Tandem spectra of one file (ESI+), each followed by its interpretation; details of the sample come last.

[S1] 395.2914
395.2910 (354, C22H39N2O4+ precursor), 378.2834 (203), 377.2806 (891, C22H37N2O3+), 360.2700 (280), 359.2712 (994, C22H35N2O2+), 343.2460 (227), 342.2425 (999), 271.1692 (574), 243.1734 (462), 225.1643 (356), 215.1088 (305, C14H15O2+), 201.0921 (501, C13H13O2+), 197.0978 (239, C14H13O+), 187.1113 (312), 175.0766 (421, C11H11O2+), 164.0737 (227), 163.0767 (209, C10H11O2+), 159.0813 (305, C11H11O+), 151.0754 (338, C9H11O2+), 147.0818 (348, C10H11O+), 133.1020 (240, C10H13+), 130.0848 (227), 121.1014 (396, C9H13+), 120.0818 (838, C8H10N+), 107.0869 (247, C8H11+), 93.0716 (298), 86.0972 (240, C5H12N+), 72.0815 (201, C4H10N+)
Likely formula C22H38N2O4 ([M+H]+, ion C22H39N2O4+). Observed at 3.9 min.
Ranked candidates for C22H38N2O4 [M+H]+: CCCCCC(O)C=CC1C(O)CC(=O)C1CC=CCC(=O)NCCCCN (in silico): 10%; not listed: 90%

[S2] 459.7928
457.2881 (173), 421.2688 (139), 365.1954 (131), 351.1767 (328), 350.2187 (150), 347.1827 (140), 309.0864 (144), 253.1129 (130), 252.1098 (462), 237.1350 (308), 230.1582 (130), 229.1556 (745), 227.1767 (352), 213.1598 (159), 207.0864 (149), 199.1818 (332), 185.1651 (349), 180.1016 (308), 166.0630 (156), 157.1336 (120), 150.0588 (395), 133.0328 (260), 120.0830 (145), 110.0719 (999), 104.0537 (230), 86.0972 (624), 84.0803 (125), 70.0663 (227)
Low-mass fragments fit 110.0719 C5H8N3+, 86.0972 C5H12N+, 70.0663 C4H8N+. Often a marker: 110.0719 (histidine immonium), 86.0972 (leucine or isoleucine immonium), 70.0663 (proline immonium); isomers are possible. Formula: undetermined. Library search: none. Observed at 3.9 min.

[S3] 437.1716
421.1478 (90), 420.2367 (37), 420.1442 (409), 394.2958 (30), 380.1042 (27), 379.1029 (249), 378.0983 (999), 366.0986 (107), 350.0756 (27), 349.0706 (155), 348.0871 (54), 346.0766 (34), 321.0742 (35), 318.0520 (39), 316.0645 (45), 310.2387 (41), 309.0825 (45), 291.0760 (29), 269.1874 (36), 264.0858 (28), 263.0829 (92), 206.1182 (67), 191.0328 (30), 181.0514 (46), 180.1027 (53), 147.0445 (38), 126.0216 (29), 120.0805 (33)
Losses from the precursor: C3H9N to 378.0983. Formula candidates: C16H29N4O8S+ (75% of fragment height); C22H26N2NaO6+ (76% of fragment height). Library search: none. Observed at 3.9 min.

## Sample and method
Sample origin: Mus musculus
Mass spectrometer: maXis
Preparation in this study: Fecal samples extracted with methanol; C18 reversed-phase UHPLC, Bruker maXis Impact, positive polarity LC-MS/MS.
Material: feces
Extract: methanol
Method: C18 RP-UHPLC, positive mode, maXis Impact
Study: SEED Mouse Fecal
